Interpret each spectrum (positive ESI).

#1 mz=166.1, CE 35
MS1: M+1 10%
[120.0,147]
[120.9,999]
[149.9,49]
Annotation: Tentative composition C9H12NO2+. The call may need more than this one scan. Observed at 29.2 min.

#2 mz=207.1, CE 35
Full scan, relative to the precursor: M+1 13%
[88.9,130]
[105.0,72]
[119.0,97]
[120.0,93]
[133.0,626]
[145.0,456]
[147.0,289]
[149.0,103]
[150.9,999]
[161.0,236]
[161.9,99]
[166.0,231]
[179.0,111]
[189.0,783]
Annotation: Tentative composition C11H15N2O2+. The call may need more than this one scan. Observed at 29.4 min.

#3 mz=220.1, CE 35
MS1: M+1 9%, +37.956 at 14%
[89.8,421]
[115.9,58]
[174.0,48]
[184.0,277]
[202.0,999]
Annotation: Tentative composition C9H18NO5+. The call may need more than this one scan. Observed at 30.3 min.

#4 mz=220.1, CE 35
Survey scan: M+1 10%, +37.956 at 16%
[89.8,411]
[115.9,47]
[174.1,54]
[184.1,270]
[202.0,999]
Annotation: Tentative composition C9H18NO5+. The call may need more than this one scan. Observed at 30.4 min.

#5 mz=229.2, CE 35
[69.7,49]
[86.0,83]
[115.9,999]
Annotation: Tentative composition C11H21N2O3+. The call may need more than this one scan. Observed at 31.3 min.

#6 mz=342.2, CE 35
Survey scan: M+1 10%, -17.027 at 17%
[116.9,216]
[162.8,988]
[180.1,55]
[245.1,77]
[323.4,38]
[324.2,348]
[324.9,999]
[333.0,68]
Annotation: Tentative composition C13H28NO9+. The call may need more than this one scan. Observed at 32.4 min.

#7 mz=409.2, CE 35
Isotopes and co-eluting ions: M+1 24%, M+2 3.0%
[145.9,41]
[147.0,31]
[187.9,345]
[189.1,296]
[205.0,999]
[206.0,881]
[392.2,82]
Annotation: Tentative composition C22H25N4O4+. The call may need more than this one scan. Observed at 33.9 min.

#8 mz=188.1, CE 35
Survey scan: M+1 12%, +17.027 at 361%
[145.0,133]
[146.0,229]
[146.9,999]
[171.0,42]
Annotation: Tentative composition C11H10NO2+. The call may need more than this one scan. Observed at 34.0 min.

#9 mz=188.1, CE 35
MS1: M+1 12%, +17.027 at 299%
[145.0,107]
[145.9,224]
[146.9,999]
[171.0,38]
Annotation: Tentative composition C11H10NO2+. The call may need more than this one scan. Observed at 34.0 min.

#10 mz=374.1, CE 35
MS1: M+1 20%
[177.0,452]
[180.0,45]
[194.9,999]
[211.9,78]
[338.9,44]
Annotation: Tentative composition C16H24NO9+. The call may need more than this one scan. Observed at 37.7 min.

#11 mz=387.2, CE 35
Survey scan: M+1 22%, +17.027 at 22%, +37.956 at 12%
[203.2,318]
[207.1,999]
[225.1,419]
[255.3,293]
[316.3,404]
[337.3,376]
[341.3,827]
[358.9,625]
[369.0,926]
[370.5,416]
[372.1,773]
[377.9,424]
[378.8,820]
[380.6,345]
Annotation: Tentative composition C19H31O8+. The call may need more than this one scan. Observed at 39.1 min.

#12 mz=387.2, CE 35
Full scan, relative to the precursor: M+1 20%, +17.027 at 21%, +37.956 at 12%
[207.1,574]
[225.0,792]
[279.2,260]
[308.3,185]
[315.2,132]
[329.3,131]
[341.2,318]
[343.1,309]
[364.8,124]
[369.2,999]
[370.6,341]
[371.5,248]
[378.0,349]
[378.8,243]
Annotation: Tentative composition C19H31O8+. The call may need more than this one scan. Observed at 39.2 min.

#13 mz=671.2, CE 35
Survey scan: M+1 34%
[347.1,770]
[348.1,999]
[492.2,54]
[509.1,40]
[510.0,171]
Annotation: Tentative composition C29H35O18+. The call may need more than this one scan. Observed at 40.4 min.

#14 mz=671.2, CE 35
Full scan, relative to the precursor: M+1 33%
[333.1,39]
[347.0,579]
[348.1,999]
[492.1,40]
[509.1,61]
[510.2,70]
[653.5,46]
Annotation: Tentative composition C29H35O18+. The call may need more than this one scan. Observed at 40.4 min.

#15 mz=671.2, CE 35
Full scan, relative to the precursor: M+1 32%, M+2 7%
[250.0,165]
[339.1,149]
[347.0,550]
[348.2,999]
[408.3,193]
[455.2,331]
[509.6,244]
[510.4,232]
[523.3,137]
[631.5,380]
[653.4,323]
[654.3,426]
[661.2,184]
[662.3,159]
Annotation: Tentative composition C29H35O18+. The call may need more than this one scan. Observed at 40.5 min.

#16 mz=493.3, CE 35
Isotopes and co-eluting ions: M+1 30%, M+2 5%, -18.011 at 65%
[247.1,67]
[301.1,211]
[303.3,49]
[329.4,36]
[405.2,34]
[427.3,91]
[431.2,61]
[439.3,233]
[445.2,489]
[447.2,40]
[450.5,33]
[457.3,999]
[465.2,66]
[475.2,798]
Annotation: Tentative composition C28H45O7+. The call may need more than this one scan. Observed at 42.6 min.

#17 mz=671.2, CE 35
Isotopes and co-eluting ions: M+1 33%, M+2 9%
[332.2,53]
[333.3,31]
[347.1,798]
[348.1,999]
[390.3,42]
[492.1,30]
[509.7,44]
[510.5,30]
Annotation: Tentative composition C29H35O18+. The call may need more than this one scan. Observed at 42.9 min.

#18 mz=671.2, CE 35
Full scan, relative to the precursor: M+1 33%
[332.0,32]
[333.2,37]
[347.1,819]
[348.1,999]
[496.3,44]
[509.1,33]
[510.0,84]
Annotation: Tentative composition C29H35O18+. The call may need more than this one scan. Observed at 43.0 min.

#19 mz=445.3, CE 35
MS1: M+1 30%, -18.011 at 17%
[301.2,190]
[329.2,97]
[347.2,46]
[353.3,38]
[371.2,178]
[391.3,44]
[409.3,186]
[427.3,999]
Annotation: Tentative composition C27H41O5+. The call may need more than this one scan. Observed at 43.6 min.

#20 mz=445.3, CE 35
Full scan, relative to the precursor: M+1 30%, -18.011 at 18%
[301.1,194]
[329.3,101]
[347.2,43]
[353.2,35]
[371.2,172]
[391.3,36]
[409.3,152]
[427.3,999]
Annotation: Tentative composition C27H41O5+. The call may need more than this one scan. Observed at 43.7 min.

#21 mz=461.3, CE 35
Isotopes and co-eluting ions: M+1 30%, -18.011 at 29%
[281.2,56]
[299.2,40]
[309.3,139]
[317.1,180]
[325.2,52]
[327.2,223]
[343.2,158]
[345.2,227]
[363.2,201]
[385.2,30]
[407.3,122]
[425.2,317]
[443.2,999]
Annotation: Tentative composition C27H41O6+. The call may need more than this one scan. Observed at 44.1 min.

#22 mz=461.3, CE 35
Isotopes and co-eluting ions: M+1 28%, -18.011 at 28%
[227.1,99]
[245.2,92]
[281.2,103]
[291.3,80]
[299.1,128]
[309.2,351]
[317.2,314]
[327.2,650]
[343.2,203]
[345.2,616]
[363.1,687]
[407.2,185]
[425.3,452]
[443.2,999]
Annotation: Tentative composition C27H41O6+. The call may need more than this one scan. Observed at 44.2 min.

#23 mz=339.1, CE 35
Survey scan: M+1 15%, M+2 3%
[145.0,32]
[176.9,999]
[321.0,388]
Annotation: Tentative composition C16H19O8+. The call may need more than this one scan. Observed at 44.4 min.

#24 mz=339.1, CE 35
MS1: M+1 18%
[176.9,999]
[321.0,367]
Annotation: Tentative composition C16H19O8+. The call may need more than this one scan. Observed at 44.4 min.

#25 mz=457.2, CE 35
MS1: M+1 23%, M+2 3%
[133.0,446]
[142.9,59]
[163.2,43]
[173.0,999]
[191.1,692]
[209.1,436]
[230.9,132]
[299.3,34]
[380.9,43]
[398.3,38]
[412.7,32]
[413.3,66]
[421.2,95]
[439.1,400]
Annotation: Tentative composition C22H33O10+. The call may need more than this one scan. Observed at 45.0 min.

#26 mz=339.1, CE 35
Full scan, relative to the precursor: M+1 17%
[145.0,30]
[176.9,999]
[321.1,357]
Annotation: Tentative composition C16H19O8+. The call may need more than this one scan. Observed at 45.3 min.

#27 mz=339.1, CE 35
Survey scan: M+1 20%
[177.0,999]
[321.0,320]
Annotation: Tentative composition C16H19O8+. The call may need more than this one scan. Observed at 45.4 min.

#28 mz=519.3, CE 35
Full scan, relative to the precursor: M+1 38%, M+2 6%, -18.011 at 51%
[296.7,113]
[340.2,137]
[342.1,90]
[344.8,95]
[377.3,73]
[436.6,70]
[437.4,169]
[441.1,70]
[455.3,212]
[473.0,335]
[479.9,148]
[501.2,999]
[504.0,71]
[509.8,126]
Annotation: Tentative composition C30H47O7+. The call may need more than this one scan. Observed at 45.8 min.

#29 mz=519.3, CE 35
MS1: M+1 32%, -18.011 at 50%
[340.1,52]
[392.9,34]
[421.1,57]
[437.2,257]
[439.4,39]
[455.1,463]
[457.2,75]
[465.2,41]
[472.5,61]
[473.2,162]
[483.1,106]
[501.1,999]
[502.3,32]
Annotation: Tentative composition C30H47O7+. The call may need more than this one scan. Observed at 45.9 min.

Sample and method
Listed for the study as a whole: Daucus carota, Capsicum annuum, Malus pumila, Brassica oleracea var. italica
MS platform: LTQ-FT (Thermo Fisher Scientific)
Sample: tissue: shoot; organism: Spinacia oleracea; isolate: KDRI2022_SE62_KP013
Dataset: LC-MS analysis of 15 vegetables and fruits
